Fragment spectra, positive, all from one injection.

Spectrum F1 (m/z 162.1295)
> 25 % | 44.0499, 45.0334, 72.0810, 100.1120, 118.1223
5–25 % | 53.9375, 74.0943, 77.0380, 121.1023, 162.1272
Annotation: Fragments with one fitting formula: 121.1023 C9H13+, 100.1120 C6H14N+, 72.0810 C4H10N+, 44.0499 C2H6N+. Elutes at 76.0 min.

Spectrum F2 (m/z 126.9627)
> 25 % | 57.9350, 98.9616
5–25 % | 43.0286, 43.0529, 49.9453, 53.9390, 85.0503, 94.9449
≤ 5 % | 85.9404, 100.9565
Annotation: Likely inorganic or metal-containing ion. Elutes at 75.9 min.

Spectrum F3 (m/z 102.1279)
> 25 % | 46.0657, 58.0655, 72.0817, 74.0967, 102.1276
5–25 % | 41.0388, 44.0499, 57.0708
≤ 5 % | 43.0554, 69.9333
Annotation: Tentatively Triethylamine, CCN(CC)CC or a related isomer (C6H15N, [M+H]+). Class: Organonitrogen compounds. Elutes at 76.0 min.
Chance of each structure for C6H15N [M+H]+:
  Triethylamine, CCN(CC)CC, p=0.48
  something else, p=0.52
Fragment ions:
  41.0388 C3H5+ (C3H11N lost)
  44.0499 C2H6N+ (C4H10 lost)
  46.0657 C2H8N+ (C4H8 lost)
  57.0708 C4H9+ (C2H7N lost)
  58.0655 C3H8N+ (C3H8 lost)
  72.0817 C4H10N+ (C2H6 lost)
  74.0967 C4H12N+ (C2H4 lost)
  102.1276 precursor

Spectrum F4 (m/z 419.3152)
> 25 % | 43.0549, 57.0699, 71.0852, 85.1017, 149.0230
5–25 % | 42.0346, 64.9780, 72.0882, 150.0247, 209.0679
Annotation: Fragments with one fitting formula: 85.1017 C6H13+, 71.0852 C5H11+, 57.0699 C4H9+, 43.0549 C3H7+, 42.0346 C2H4N+. Elutes at 75.5 min.

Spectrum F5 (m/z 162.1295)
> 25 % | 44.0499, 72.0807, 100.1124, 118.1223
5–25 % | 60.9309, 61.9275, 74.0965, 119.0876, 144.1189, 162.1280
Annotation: Mass differences fit H2O to 144.1189. Fragments with one fitting formula: 100.1124 C6H14N+, 74.0965 C4H12N+, 72.0807 C4H10N+, 44.0499 C2H6N+. Elutes at 76.6 min.

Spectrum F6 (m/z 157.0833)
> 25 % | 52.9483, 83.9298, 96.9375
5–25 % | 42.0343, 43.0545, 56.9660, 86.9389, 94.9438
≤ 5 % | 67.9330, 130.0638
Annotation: Likely inorganic or metal-containing ion. Elutes at 76.5 min.

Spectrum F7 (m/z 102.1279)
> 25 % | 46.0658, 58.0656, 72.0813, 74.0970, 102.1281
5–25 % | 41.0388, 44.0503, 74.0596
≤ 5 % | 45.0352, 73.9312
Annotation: Tentatively Triethylamine, CCN(CC)CC or a related isomer (C6H15N, [M+H]+). Class: Organonitrogen compounds. Elutes at 76.5 min.
Chance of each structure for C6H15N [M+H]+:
  Triethylamine, CCN(CC)CC, p=0.47
  something else, p=0.53
Fragment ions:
  41.0388 C3H5+ (C3H11N lost)
  44.0503 C2H6N+ (C4H10 lost)
  46.0658 C2H8N+ (C4H8 lost)
  58.0656 C3H8N+ (C3H8 lost)
  72.0813 C4H10N+ (C2H6 lost)
  74.0970 C4H12N+ (C2H4 lost)
  102.1281 precursor

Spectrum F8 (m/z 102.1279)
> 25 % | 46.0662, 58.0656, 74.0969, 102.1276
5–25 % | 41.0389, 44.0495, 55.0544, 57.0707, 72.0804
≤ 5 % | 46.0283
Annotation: Tentatively Triethylamine, CCN(CC)CC or a related isomer (C6H15N, [M+H]+). Class: Organonitrogen compounds. Elutes at 75.5 min.
Chance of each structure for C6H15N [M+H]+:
  Triethylamine, CCN(CC)CC, p=0.48
  something else, p=0.52
Fragment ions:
  41.0389 C3H5+ (C3H11N lost)
  44.0495 C2H6N+ (C4H10 lost)
  46.0662 C2H8N+ (C4H8 lost)
  55.0544 C4H7+ (C2H9N lost)
  57.0707 C4H9+ (C2H7N lost)
  58.0656 C3H8N+ (C3H8 lost)
  72.0804 C4H10N+ (C2H6 lost)
  74.0969 C4H12N+ (C2H4 lost)
  102.1276 precursor

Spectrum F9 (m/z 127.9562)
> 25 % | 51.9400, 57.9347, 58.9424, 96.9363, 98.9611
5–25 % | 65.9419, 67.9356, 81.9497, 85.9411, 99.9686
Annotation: Likely inorganic or metal-containing ion. Elutes at 76.4 min.

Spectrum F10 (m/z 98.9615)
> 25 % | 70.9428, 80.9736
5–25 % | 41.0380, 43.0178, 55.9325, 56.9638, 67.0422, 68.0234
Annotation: Likely inorganic or metal-containing ion. Elutes at 75.7 min.

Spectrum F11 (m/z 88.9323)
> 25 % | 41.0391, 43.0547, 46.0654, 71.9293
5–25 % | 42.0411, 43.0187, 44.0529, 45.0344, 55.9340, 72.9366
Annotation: Probably not a sample metabolite as such: iron adduct ion, FeHO2+. Elutes at 76.1 min.

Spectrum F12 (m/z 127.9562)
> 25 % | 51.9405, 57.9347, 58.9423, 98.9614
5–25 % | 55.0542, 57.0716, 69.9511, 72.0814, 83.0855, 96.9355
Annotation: Likely inorganic or metal-containing ion. Elutes at 75.8 min.

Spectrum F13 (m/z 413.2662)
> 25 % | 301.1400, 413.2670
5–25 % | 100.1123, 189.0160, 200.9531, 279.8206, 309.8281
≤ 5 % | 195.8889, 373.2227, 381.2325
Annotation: Tentatively Diisooctyl phthalate, CC(C)CCCCCOC(=O)c1ccccc1C(=O)OCCCCCC(C)C or a related isomer (C24H38O4, [M+Na]+). Elutes at 75.8 min.

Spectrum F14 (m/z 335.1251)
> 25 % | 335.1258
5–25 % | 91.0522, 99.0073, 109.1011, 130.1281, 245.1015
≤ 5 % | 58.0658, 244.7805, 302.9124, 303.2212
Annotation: Tentatively Benzyl butyl phthalate, CCCCOC(=O)c1ccccc1C(=O)OCc1ccccc1 or a related isomer (C19H20O4, [M+Na]+). Elutes at 75.6 min.
Chance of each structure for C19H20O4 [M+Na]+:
  Benzyl butyl phthalate, CCCCOC(=O)c1ccccc1C(=O)OCc1ccccc1, p=0.55
  something else, p=0.45
Fragment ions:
  99.0073 C4H3O3+
  109.1011 C8H13+
  335.1258 precursor

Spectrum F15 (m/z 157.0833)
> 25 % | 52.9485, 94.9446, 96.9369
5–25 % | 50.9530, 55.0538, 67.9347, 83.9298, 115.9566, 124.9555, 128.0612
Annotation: Likely inorganic or metal-containing ion. Elutes at 75.9 min.

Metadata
Sample origin: Homo sapiens
Mass spectrometer: 6545 Q-TOF LC/MS
Dataset: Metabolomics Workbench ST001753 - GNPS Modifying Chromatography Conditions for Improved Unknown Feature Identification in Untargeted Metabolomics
